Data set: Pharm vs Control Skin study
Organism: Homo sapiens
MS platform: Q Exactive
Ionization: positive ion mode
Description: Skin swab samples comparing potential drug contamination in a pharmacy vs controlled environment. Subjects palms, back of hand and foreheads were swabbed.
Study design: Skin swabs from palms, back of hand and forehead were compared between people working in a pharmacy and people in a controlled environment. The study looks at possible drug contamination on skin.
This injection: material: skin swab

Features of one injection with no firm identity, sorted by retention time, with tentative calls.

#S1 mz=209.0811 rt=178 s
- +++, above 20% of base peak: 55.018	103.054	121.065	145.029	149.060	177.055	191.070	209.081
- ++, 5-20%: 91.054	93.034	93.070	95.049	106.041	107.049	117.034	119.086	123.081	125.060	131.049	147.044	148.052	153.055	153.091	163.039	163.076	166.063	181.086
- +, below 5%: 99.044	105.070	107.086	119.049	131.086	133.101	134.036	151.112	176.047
Likely Sinapaldehyde, COc1cc(C=CC=O)cc(OC)c1O (C11H12O4, [M+H]+). (p = 0.84).
Fragment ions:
  55.018: C3H3O+
  91.054: C7H7+ benzyl/tropylium
  93.034: C6H5O+
  93.070: C7H9+
  95.049: C6H7O+
  99.044: C5H7O2+
  103.054: C8H7+
  105.070: C8H9+
  106.041: C7H6O+•
  107.049: C7H7O+
  117.034: C8H5O+ loss of C3H8O3
  119.049: C8H7O+ loss of C3H6O3
  119.086: C9H11+ loss of C2H2O4
  121.065: C8H9O+ loss of C3H4O3
  123.081: C8H11O+ loss of C3H2O3
  125.060: C7H9O2+ loss of C4H4O2
  131.049: C9H7O+ loss of C2H6O3
  131.086: C10H11+ loss of CH2O4
  145.029: C9H5O2+ loss of C2H8O2
  147.044: C9H7O2+ coumaroyl acylium
  149.060: C9H9O2+ loss of C2H4O2
  153.055: C8H9O3+ from *c1cc(OC)c(O)c(OC)c1
  153.091: C9H13O2+ loss of C2O2
  163.039: C9H7O3+ caffeoyl acylium
  163.076: C10H11O2+ loss of CH2O2
  177.055: C10H9O3+ feruloyl acylium
  181.086: C10H13O3+ loss of CO
  191.070: C11H11O3+ loss of H2O
  209.081: precursor
Ranked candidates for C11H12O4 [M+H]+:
  Sinapaldehyde, COc1cc(C=CC=O)cc(OC)c1O (0.84)
  none of these (0.16)

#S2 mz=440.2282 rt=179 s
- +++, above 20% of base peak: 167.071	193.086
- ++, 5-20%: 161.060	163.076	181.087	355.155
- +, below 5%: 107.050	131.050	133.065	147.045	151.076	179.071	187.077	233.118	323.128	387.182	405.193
Tentatively 5,5'-Dimethoxysecoisolariciresinol, COc1cc(CC(CO)C(CO)Cc2cc(OC)c(O)c(OC)c2)cc(OC)c1O (C22H30O8, [M+NH4]+). Likely class: Dibenzylbutane lignans. (p = 0.54).
Fragment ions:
  131.050: C9H7O+
  161.060: C10H9O2+
  163.076: C10H11O2+
  167.071: C9H11O3+
  181.087: C10H13O3+
  193.086: C11H13O3+
  355.155: C21H23O5+ loss of CH11NO3
Ranked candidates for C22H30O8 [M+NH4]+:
  5,5'-Dimethoxysecoisolariciresinol, COc1cc(CC(CO)C(CO)Cc2cc(OC)c(O)c(OC)c2)cc(OC)c1O (0.54)
  none of these (0.46)

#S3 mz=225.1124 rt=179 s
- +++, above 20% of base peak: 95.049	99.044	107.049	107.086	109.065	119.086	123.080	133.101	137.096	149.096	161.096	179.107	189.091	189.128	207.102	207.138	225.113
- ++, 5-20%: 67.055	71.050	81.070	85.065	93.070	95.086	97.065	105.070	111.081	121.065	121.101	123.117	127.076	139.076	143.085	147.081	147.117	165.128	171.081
Ion formula C12H17O4+; adduct and structure open. (p = 1.00).
Fragment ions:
  67.055: C5H7+
  71.050: C4H7O+
  81.070: C6H9+
  85.065: C5H9O+
  93.070: C7H9+
  95.049: C6H7O+
  95.086: C7H11+
  97.065: C6H9O+
  99.044: C5H7O2+
  105.070: C8H9+
  107.049: C7H7O+
  107.086: C8H11+
  109.065: C7H9O+
  111.081: C7H11O+
  119.086: C9H11+
  121.065: C8H9O+
  121.101: C9H13+
  123.080: C8H11O+
  123.117: C9H15+
  127.076: C7H11O2+ loss of C5H6O2
  133.101: C10H13+ loss of C2H4O4
  137.096: C9H13O+ loss of C3H4O3
  139.076: C8H11O2+ loss of C4H6O2
  143.085: C11H11+ loss of CH6O4
  147.081: C10H11O+ loss of C2H6O3
  147.117: C11H15+ loss of CH2O4
  149.096: C10H13O+ loss of C2H4O3
  161.096: C11H13O+ loss of CH2O2 + H2O
  171.081: C12H11O+ loss of 3 H2O
  179.107: C11H15O2+ loss of CH2O2
  189.091: C12H13O2+ loss of 2 H2O
  207.102: C12H15O3+ loss of H2O
  225.113: precursor

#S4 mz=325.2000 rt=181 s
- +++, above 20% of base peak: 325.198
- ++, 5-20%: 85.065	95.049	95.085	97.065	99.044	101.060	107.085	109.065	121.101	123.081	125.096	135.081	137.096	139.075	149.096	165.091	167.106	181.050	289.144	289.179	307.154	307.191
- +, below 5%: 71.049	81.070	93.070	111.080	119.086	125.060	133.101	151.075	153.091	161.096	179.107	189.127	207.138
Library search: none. No confident formula. Neutral losses: 2 H2O to 289.179. By mass alone: 161.096 C11H13O+, 149.096 C10H13O+, 137.096 C9H13O+, 135.081 C9H11O+, 133.101 C10H13+, 125.096 C8H13O+, 125.060 C7H9O2+, 123.081 C8H11O+, 119.086 C9H11+, 111.080 C7H11O+, 109.065 C7H9O+, 107.085 C8H11+, 101.060 C5H9O2+, 99.044 C5H7O2+, 97.065 C6H9O+, 95.085 C7H11+, 95.049 C6H7O+, 93.070 C7H9+, 85.065 C5H9O+, 81.070 C6H9+, 71.049 C4H7O+.

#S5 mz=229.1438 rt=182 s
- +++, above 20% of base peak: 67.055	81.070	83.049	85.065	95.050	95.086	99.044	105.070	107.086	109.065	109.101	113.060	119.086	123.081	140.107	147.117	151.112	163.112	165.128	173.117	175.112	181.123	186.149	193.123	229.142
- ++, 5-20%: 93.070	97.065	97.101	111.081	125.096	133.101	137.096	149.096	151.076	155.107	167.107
Ion C12H21O4+, likely [M+H]+ of C12H20O4; structure open. (p = 0.84).
Fragment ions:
  67.055: C5H7+
  81.070: C6H9+
  83.049: C5H7O+
  85.065: C5H9O+
  93.070: C7H9+
  95.050: C6H7O+
  95.086: C7H11+
  97.065: C6H9O+
  97.101: C7H13+
  99.044: C5H7O2+
  105.070: C8H9+
  107.086: C8H11+
  109.065: C7H9O+
  109.101: C8H13+
  111.081: C7H11O+
  113.060: C6H9O2+
  119.086: C9H11+
  123.081: C8H11O+
  125.096: C8H13O+
  133.101: C10H13+ loss of C2H8O4
  137.096: C9H13O+ loss of C3H8O3
  147.117: C11H15+ loss of CH6O4
  149.096: C10H13O+ loss of C2H8O3
  151.076: C9H11O2+ loss of C3H10O2
  151.112: C10H15O+ loss of C2H6O3
  155.107: C9H15O2+ loss of C3H6O2
  163.112: C11H15O+ loss of CH6O3
  165.128: C11H17O+ loss of CH2O2 + H2O
  167.107: C10H15O2+ loss of C2H6O2
  173.117: C9H17O3+ loss of C3H4O
  175.112: C12H15O+ loss of 3 H2O
  181.123: C11H17O2+ loss of CH4O2
  193.123: C12H17O2+ loss of 2 H2O
  229.142: precursor

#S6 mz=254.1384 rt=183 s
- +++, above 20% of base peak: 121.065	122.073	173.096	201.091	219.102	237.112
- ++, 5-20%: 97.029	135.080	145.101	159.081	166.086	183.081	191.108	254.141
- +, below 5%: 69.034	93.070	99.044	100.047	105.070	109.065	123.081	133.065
Tentative composition C13H20NO4+. (p = 0.53).
Fragment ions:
  93.070: C7H9+
  97.029: C5H5O2+
  109.065: C7H9O+
  121.065: C8H9O+
  122.073: C8H10O+•
  123.081: C8H11O+
  133.065: C9H9O+
  135.080: C9H11O+
  145.101: C11H13+
  159.081: C11H11O+ loss of C2H9NO3
  166.086: C9H12NO2+ loss of C4H8O2
  173.096: C12H13O+ loss of CH7NO3
  183.081: C13H11O+ loss of H9NO3
  191.108: C12H15O2+ loss of CH5NO2
  201.091: C13H13O2+ loss of 2 H2O + NH3
  219.102: C13H15O3+ loss of H2O + NH3
  237.112: C13H17O4+ loss of NH3
  254.141: precursor

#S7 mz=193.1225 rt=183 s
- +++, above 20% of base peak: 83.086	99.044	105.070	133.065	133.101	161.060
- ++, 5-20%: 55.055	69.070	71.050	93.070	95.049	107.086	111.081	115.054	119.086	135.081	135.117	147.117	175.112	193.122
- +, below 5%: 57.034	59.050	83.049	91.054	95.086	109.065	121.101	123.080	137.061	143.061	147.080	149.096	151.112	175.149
Ion formula C12H17O2+; adduct and structure open. (p = 0.99).
Fragment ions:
  55.055: C4H7+
  59.050: C3H7O+
  69.070: C5H9+
  71.050: C4H7O+
  83.086: C6H11+
  91.054: C7H7+
  93.070: C7H9+
  95.049: C6H7O+ loss of C6H10O
  95.086: C7H11+ loss of C5H6O2
  99.044: C5H7O2+ loss of C7H10
  105.070: C8H9+ loss of C4H8O2
  107.086: C8H11+ loss of C4H6O2
  111.081: C7H11O+ loss of C5H6O
  115.054: C9H7+ loss of C3H10O2
  119.086: C9H11+ loss of C3H6O2
  123.080: C8H11O+ loss of C4H6O
  133.065: C9H9O+ loss of C3H8O
  133.101: C10H13+ loss of C2H4O2
  135.081: C9H11O+ loss of C3H6O
  135.117: C10H15+ loss of C2H2O2
  147.080: C10H11O+ loss of C2H6O
  147.117: C11H15+ loss of CH2O2
  149.096: C10H13O+ loss of C2H4O
  151.112: C10H15O+ loss of C2H2O
  175.112: C12H15O+ loss of H2O
  193.122: precursor

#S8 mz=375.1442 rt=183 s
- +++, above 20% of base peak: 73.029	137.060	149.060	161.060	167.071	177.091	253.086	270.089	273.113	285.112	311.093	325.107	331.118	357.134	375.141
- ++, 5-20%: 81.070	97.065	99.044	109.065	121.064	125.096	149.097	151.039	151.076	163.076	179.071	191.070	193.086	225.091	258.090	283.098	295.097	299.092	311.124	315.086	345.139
[M+H]+ of C20H22O7; a weak lead is COc1cc(C2Oc3c(OC)cc(C(=O)CCO)cc3C2CO)ccc1O or something close to it. (p = 0.51).
Fragment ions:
  73.029: C3H5O2+
  81.070: C6H9+
  97.065: C6H9O+
  99.044: C5H7O2+
  109.065: C7H9O+
  121.064: C8H9O+
  125.096: C8H13O+
  137.060: C8H9O2+
  149.060: C9H9O2+
  149.097: C10H13O+
  151.039: C8H7O3+
  151.076: C9H11O2+
  161.060: C10H9O2+
  163.076: C10H11O2+
  167.071: C9H11O3+
  177.091: C11H13O2+
  179.071: C10H11O3+
  191.070: C11H11O3+
  193.086: C11H13O3+
  225.091: C15H13O2+
  253.086: C16H13O3+
  258.090: C15H14O4+•
  270.089: C16H14O4+•
  273.113: C16H17O4+
  283.098: C17H15O4+ loss of C3H8O3
  285.112: C17H17O4+ loss of C3H6O3
  295.097: C18H15O4+ loss of C2H8O3
  299.092: C17H15O5+ loss of C3H8O2
  311.093: C18H15O5+ loss of C2H8O2
  315.086: C17H15O6+ loss of C3H8O
  325.107: C19H17O5+ loss of CH6O2
  331.118: C18H19O6+ loss of C2H4O
  357.134: C20H21O6+ loss of H2O
  375.141: precursor
Ranked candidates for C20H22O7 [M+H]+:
  COc1cc(C2Oc3c(OC)cc(C(=O)CCO)cc3C2CO)ccc1O (0.36)
  none of these (0.64)

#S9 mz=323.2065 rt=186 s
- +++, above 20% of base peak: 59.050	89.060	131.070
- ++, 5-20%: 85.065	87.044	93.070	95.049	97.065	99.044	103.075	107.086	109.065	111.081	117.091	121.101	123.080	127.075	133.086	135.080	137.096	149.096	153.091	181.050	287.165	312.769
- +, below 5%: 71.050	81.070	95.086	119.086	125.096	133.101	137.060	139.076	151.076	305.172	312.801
Tentative composition C15H31O7+. (p = 0.61).
Fragment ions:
  59.050: C3H7O+
  71.050: C4H7O+
  81.070: C6H9+
  85.065: C5H9O+
  87.044: C4H7O2+
  89.060: C4H9O2+
  93.070: C7H9+
  95.049: C6H7O+
  95.086: C7H11+
  97.065: C6H9O+
  99.044: C5H7O2+
  103.075: C5H11O2+
  107.086: C8H11+
  109.065: C7H9O+
  111.081: C7H11O+
  117.091: C6H13O2+
  119.086: C9H11+
  121.101: C9H13+
  123.080: C8H11O+
  125.096: C8H13O+
  127.075: C7H11O2+
  131.070: C6H11O3+
  133.086: C6H13O3+
  133.101: C10H13+
  135.080: C9H11O+
  137.060: C8H9O2+
  137.096: C9H13O+
  139.076: C8H11O2+
  149.096: C10H13O+
  151.076: C9H11O2+
  153.091: C9H13O2+

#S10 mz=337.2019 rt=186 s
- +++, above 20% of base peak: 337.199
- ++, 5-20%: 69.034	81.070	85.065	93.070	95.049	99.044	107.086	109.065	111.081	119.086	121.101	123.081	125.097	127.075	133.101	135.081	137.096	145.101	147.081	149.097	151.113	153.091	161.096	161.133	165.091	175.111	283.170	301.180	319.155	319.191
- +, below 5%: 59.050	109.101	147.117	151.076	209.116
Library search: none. No confident formula. Neutral losses: H2O to 319.191, 2 H2O to 301.180, 3 H2O to 283.170. By mass alone: 165.091 C10H13O2+, 153.091 C9H13O2+, 151.076 C9H11O2+, 147.117 C11H15+, 145.101 C11H13+, 137.096 C9H13O+, 135.081 C9H11O+, 133.101 C10H13+, 127.075 C7H11O2+, 125.097 C8H13O+, 123.081 C8H11O+, 121.101 C9H13+, 119.086 C9H11+, 111.081 C7H11O+, 109.101 C8H13+, 109.065 C7H9O+, 107.086 C8H11+, 99.044 C5H7O2+, 95.049 C6H7O+, 93.070 C7H9+, 85.065 C5H9O+, 81.070 C6H9+, 69.034 C4H5O+.

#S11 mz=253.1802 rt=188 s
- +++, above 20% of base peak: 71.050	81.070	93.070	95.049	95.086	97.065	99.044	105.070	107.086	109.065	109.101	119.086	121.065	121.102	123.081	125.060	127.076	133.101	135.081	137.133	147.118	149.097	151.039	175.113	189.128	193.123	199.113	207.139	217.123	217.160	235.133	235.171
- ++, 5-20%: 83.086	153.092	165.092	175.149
Ion C15H25O3+, likely [M+H]+ of C15H24O3; structure open. (p = 0.88).
Fragment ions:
  71.050: C4H7O+
  81.070: C6H9+
  83.086: C6H11+
  93.070: C7H9+
  95.049: C6H7O+
  95.086: C7H11+
  97.065: C6H9O+
  99.044: C5H7O2+
  105.070: C8H9+
  107.086: C8H11+
  109.065: C7H9O+
  109.101: C8H13+
  119.086: C9H11+
  121.065: C8H9O+
  121.102: C9H13+
  123.081: C8H11O+
  125.060: C7H9O2+
  127.076: C7H11O2+
  133.101: C10H13+
  135.081: C9H11O+
  137.133: C10H17+
  147.118: C11H15+
  149.097: C10H13O+
  153.092: C9H13O2+
  165.092: C10H13O2+ loss of C5H12O
  175.113: C12H15O+ loss of C3H10O2
  175.149: C13H19+ loss of C2H6O3
  189.128: C13H17O+ loss of C2H8O2
  193.123: C12H17O2+ loss of C3H8O
  207.139: C13H19O2+ loss of C2H6O
  217.160: C15H21O+ loss of 2 H2O

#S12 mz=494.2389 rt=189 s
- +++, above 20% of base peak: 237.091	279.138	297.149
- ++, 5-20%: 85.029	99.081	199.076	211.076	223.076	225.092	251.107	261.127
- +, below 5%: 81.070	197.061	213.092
[M+NH4]+ of C25H32O9; a weak lead is OCC1OC(OC2CCc3ccc(O)c(c3)-c3cc(ccc3O)CCC(O)C2)C(O)C(O)C1O or something close to it. (p = 0.51).
Fragment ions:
  85.029: C4H5O2+
  99.081: C6H11O+
  199.076: C13H11O2+
  211.076: C14H11O2+
  223.076: C15H11O2+
  225.092: C15H13O2+
  237.091: C16H13O2+
  251.107: C17H15O2+
  261.127: C19H17O+
  297.149: C19H21O3+
Ranked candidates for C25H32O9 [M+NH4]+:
  OCC1OC(OC2CCc3ccc(O)c(c3)-c3cc(ccc3O)CCC(O)C2)C(O)C(O)C1O (0.26)
  none of these (0.74)

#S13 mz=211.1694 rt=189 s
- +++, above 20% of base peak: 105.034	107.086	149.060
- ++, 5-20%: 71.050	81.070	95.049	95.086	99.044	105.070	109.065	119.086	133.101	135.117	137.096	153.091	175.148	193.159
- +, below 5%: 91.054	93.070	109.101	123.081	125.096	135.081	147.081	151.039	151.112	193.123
Ion C13H23O2+, likely [M+H]+ of C13H22O2; structure open.

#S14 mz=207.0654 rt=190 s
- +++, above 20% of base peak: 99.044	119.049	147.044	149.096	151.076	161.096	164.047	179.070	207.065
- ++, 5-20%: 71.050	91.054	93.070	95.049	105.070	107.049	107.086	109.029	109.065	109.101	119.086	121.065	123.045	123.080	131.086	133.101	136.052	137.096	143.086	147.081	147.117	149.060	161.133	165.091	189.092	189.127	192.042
Ion formula C11H11O4+; adduct and structure open. (p = 1.00).
Fragment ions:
  71.050: C4H7O+
  91.054: C7H7+
  93.070: C7H9+
  95.049: C6H7O+
  99.044: C5H7O2+
  105.070: C8H9+
  107.049: C7H7O+
  107.086: C8H11+ loss of C3O4
  109.029: C6H5O2+ loss of C5H6O2
  109.065: C7H9O+ loss of C4H2O3
  119.049: C8H7O+ loss of C3H4O3
  119.086: C9H11+ loss of C2O4
  121.065: C8H9O+ loss of C3H2O3
  123.045: C7H7O2+ loss of C4H4O2
  123.080: C8H11O+ loss of C3O3
  136.052: C8H8O2+•
  147.044: C9H7O2+ loss of C2H4O2
  149.060: C9H9O2+ loss of C2H2O2
  151.076: C9H11O2+ loss of C2O2
  164.047: C9H8O3+•
  179.070: C10H11O3+ loss of CO
  192.042: C10H8O4+•
  207.065: precursor

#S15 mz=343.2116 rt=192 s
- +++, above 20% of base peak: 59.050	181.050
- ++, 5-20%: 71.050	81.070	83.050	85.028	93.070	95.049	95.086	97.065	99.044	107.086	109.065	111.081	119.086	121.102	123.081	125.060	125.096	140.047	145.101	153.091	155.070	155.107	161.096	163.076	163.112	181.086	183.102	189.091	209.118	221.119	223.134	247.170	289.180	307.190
Ion C18H31O6+, likely [M+H]+ of C18H30O6; structure open. (p = 0.78).
Fragment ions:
  59.050: C3H7O+
  71.050: C4H7O+
  81.070: C6H9+
  83.050: C5H7O+
  85.028: C4H5O2+
  93.070: C7H9+
  95.049: C6H7O+
  95.086: C7H11+
  97.065: C6H9O+
  99.044: C5H7O2+
  107.086: C8H11+
  109.065: C7H9O+
  111.081: C7H11O+
  119.086: C9H11+
  121.102: C9H13+
  123.081: C8H11O+
  125.060: C7H9O2+
  125.096: C8H13O+
  145.101: C11H13+
  153.091: C9H13O2+
  155.070: C8H11O3+
  155.107: C9H15O2+
  161.096: C11H13O+
  163.076: C10H11O2+
  163.112: C11H15O+
  181.050: C9H9O4+
  181.086: C10H13O3+
  183.102: C10H15O3+
  209.118: C12H17O3+
  223.134: C13H19O3+
  247.170: C16H23O2+ loss of C2H8O4
  289.180: C18H25O3+ loss of 3 H2O
  307.190: C18H27O4+ loss of 2 H2O

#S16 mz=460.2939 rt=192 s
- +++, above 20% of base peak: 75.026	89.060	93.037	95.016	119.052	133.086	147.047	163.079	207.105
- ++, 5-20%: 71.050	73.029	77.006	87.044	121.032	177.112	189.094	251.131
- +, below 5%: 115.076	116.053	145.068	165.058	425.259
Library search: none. No confident formula. By mass alone: 133.086 C6H13O3+, 89.060 C4H9O2+, 87.044 C4H7O2+, 73.029 C3H5O2+, 71.050 C4H7O+.
